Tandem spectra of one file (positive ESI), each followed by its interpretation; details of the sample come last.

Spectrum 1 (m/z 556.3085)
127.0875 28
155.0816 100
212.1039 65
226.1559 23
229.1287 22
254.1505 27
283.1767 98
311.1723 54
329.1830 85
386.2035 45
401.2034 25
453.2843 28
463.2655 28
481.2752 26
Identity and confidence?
Losses from the precursor: C2H5NO2 to 481.2752. Fragments with one fitting formula: 155.0816 C7H11N2O2+. No formula scored well. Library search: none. Retention 3.0 min.

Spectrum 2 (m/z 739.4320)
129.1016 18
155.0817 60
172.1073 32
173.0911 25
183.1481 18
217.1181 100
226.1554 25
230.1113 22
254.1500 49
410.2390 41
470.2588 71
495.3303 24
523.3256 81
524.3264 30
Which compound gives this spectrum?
Fragments with one fitting formula: 155.0817 C7H11N2O2+. No formula scored well. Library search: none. Retention 3.7 min.

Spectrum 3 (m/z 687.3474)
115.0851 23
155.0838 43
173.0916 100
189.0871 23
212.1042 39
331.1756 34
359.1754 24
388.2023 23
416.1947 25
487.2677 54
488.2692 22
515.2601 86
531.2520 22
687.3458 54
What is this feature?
Fragments with one fitting formula: 173.0916 C7H13N2O3+. No formula scored well. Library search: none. Retention 3.3 min.

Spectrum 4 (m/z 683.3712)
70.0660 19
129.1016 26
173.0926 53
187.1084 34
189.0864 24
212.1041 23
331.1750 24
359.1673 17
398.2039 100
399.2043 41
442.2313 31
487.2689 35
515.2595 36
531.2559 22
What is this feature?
Fragments with one fitting formula: 173.0926 C7H13N2O3+. No formula scored well. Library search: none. Retention 3.3 min.

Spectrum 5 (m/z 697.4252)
70.0647 10 C4H8N+
86.0968 10 C5H12N+
155.0834 25
175.1076 16 C7H15N2O3+
226.1548 15 C11H20N3O2+
254.1504 45 C12H20N3O3+
270.1840 10
311.1701 17 C13H27O8+
410.2374 12
428.2522 100
429.2545 25
442.2673 10 C20H36N5O6+
523.3170 19
541.3353 13 C25H45N6O7+
What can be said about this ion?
Ion formula probably C32H57N8O9+. Retention 3.8 min.

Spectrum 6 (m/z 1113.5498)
109.0286 49 C6H5O2+
127.0409 7
139.0411 8
169.0496 100 C8H9O4+
170.0484 6
271.0830 12
331.1020 25 C14H19O9+
421.3465 22 C30H45O+
422.3598 6
439.3568 29
440.3644 10
457.3636 37
615.3903 12 C36H55O8+
631.2682 9 C22H47O20+
Annotation?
Ion formula probably C53H86NaO23+. This ion alone may not settle the call. Retention 5.5 min.

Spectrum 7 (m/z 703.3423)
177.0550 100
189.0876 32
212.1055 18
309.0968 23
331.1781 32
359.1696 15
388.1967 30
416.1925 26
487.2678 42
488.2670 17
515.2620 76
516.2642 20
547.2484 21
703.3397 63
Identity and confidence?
No formula scored well. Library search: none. Retention 3.1 min.

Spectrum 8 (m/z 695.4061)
155.0817 34 C7H11N2O2+
226.1573 19
254.1480 49
283.1761 16
311.1723 100
328.1975 17
396.2617 51 C19H34N5O4+
424.2553 78
467.2626 17
481.2813 24 C26H41O8+
539.3185 51 C25H43N6O7+
552.3494 33 C26H46N7O6+
580.3450 78 C27H46N7O7+
581.3463 30
Identity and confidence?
Ion formula probably C32H55N8O9+. Retention 3.6 min.

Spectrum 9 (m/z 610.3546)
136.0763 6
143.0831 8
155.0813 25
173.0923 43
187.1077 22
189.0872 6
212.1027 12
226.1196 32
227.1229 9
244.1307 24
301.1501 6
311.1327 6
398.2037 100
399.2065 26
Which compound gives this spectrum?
Fragments with one fitting formula: 173.0923 C7H13N2O3+, 136.0763 C8H10NO+. No formula scored well. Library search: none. Retention 3.0 min.

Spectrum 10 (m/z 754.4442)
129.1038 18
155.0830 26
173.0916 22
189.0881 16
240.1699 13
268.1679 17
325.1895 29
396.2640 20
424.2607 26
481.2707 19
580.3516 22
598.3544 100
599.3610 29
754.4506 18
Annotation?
Fragments with one fitting formula: 173.0916 C7H13N2O3+. No formula scored well. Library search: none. Retention 3.8 min.

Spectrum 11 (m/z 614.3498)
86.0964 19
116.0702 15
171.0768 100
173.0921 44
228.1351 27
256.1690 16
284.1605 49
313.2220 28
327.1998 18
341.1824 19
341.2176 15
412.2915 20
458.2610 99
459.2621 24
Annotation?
Fragments with one fitting formula: 173.0921 C7H13N2O3+, 171.0768 C7H11N2O3+, 116.0702 C5H10NO2+, 86.0964 C5H12N+. No formula scored well. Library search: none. Retention 3.4 min.

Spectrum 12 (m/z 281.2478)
69.0702 30 C5H9+
81.0700 74 C6H9+
83.0861 46 C6H11+
91.0546 40 C7H7+
93.0698 51 C7H9+
95.0860 100 C7H11+
97.1019 44 C7H13+
105.0696 64 C8H9+
109.1014 52 C8H13+
119.0857 61 C9H11+
121.1018 40 C9H13+
133.1014 65 C10H13+
147.1165 48 C11H15+
161.1333 38
Best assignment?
Tentatively the lipid FA 18:1;O (C18H34O3, [M+H-H2O]+). Retention 6.9 min.

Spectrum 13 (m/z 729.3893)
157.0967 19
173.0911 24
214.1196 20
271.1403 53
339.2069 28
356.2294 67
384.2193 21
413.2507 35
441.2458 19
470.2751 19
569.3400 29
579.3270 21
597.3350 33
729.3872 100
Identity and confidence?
No formula scored well. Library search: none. Retention 3.1 min.

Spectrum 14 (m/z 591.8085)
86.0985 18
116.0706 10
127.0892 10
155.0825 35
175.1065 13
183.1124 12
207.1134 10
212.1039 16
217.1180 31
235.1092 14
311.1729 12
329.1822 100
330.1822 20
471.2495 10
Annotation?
Fragments with one fitting formula: 116.0706 C5H10NO2+. No formula scored well. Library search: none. Retention 3.7 min.

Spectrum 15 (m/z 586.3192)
129.1022 44 C6H13N2O+
157.0987 38
173.0932 100 C7H13N2O3+
177.0529 24 C6H5N6O+
183.1141 20
203.1014 22
211.1455 25
214.1189 73 C9H16N3O3+
272.1609 22 C12H22N3O4+
285.1934 62
313.1880 94 C14H25N4O4+
356.2231 24
384.2611 55
412.2542 59
Identity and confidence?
Likely formula C25H43N7O9 ([M+H]+, ion C25H44N7O9+). A better scan would help confirm this. Retention 3.1 min.

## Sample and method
Sample origin: Acinonyx jubatus
Acquired on: maXis
Preparation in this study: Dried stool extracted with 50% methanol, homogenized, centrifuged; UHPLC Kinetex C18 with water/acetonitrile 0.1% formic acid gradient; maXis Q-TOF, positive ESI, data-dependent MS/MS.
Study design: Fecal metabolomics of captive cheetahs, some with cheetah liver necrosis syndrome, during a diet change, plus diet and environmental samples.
Run details: material: feces; health: unhealthy (liver necrosis syndrome or other condition)
Data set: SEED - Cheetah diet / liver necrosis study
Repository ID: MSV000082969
